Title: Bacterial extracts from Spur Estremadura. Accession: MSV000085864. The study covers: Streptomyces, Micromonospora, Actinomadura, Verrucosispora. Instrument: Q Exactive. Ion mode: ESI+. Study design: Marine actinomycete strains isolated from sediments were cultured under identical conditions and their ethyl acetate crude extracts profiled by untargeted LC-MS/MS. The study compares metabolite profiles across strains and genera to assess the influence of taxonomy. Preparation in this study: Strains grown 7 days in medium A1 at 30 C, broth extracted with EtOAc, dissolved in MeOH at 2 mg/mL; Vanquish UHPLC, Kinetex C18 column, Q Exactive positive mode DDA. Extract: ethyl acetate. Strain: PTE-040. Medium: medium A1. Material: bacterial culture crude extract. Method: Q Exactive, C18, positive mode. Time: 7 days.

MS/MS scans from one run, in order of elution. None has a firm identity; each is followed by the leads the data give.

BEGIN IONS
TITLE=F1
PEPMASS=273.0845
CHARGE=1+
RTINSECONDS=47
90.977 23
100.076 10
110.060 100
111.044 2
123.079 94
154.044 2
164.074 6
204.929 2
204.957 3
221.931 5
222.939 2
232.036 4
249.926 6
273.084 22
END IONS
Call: Fragments with one fitting formula: 110.060 C6H8NO+, 100.076 C5H10NO+. Formula: undetermined. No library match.

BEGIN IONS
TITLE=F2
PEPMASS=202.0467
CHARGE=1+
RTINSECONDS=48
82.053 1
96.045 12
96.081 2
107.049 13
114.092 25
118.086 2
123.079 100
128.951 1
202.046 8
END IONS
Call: Fragments with one fitting formula: 107.049 C7H7O+, 96.045 C5H6NO+. Formula: undetermined. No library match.

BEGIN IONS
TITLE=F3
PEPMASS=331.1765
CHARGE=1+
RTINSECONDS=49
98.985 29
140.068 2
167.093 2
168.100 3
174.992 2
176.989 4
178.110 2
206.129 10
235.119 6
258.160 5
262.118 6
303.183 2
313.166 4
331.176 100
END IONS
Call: Neutral losses: H2O to 313.166. Formula: undetermined. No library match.

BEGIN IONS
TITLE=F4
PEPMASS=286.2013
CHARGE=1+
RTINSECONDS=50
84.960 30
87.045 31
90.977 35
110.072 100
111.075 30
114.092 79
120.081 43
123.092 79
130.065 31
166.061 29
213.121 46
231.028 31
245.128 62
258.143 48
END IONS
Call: Ion formula probably C15H28NO4+.

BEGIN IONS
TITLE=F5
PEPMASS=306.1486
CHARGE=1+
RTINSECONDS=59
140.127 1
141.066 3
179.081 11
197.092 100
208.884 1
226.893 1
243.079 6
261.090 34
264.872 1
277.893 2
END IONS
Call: Neutral losses: C2H7N to 261.090. Formula candidates: C12H24N3O4S+ (81% of fragment height). Top candidate: [M+H]+ of C12H23N3O4S. Under C12H24N3O4S+: fragment formulas: 261.090 C10H17N2O4S+, 243.079 C10H15N2O3S+, 197.092 C9H13N2O3+, 179.081 C9H11N2O2+. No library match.

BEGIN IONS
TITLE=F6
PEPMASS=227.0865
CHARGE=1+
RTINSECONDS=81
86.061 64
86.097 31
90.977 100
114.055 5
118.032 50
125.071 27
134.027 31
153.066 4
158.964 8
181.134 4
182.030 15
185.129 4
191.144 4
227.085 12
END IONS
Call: Fragments with one fitting formula: 125.071 C6H9N2O+, 114.055 C5H8NO2+, 86.097 C5H12N+, 86.061 C4H8NO+. Formula: undetermined. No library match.

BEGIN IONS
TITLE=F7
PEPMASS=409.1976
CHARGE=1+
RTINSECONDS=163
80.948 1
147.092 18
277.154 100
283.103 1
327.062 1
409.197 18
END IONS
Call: Neutral losses: C5H8O4 to 277.154. Fragments with one fitting formula: 147.092 C9H11N2+. Formula candidates: C20H29N2O7+ (80% of fragment height). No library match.

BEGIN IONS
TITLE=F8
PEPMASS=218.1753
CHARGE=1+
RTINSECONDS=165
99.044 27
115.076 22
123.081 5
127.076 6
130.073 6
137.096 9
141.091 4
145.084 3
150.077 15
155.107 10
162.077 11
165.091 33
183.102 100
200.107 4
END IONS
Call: Ion formula probably C11H24NO3+. Much of the strong signal is not assigned to this ion.

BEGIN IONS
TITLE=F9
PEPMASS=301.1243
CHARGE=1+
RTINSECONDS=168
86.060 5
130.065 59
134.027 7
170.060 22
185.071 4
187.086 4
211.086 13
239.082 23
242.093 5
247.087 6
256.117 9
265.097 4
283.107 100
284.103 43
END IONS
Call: Fragments with one fitting formula: 86.060 C4H8NO+. Formula: undetermined. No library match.

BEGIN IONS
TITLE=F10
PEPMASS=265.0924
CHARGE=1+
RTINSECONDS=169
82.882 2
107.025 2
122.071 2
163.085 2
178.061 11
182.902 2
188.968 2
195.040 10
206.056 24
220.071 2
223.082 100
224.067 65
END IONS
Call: Neutral losses: C2H2O to 223.082. Formula candidates: C11H13N4O4+ (82% of fragment height). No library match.

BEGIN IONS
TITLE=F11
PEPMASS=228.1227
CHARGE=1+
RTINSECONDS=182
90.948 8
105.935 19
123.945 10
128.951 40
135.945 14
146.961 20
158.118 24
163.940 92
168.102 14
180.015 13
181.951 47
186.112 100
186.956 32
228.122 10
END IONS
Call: Ion formula probably C11H18NO4+. Much of the strong signal is not assigned to this ion.

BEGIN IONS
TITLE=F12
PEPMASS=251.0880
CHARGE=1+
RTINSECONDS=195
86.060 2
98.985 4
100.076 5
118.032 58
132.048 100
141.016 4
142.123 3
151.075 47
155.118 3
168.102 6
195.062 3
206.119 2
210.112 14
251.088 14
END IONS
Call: Formula candidates: C9H19N2O2S2+ (65% of fragment height). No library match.

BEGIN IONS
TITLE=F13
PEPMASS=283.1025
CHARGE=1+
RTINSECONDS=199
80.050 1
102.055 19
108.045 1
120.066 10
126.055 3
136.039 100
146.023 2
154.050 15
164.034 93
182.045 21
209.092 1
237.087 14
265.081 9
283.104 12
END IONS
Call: Fragments with one fitting formula: 154.050 C7H8NO3+, 120.066 C4H10NO3+, 102.055 C4H8NO2+. Formula: undetermined. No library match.

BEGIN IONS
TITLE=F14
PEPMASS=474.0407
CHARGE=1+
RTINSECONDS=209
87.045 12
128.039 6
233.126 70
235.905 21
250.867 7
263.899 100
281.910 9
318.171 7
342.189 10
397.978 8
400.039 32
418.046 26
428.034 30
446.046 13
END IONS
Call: Neutral losses: CO to 446.046, C2H2O3 to 400.039. Formula: undetermined. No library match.

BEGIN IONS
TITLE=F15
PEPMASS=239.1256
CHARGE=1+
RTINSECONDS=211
95.049 6 C6H7O+
111.044 7 C6H7O2+
121.065 39 C8H9O+
133.101 8 C10H13+
135.080 32 C9H11O+
138.091 18
161.096 27 C11H13O+ loss of H7NaO3
175.112 14
177.091 9
179.107 56 C11H15O2+ loss of H5NaO2
194.117 31
203.106 7
221.117 23
239.125 100 C11H20NaO4+ (precursor)
END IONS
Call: Ion formula probably C11H20NaO4+. Confidence 0.59.
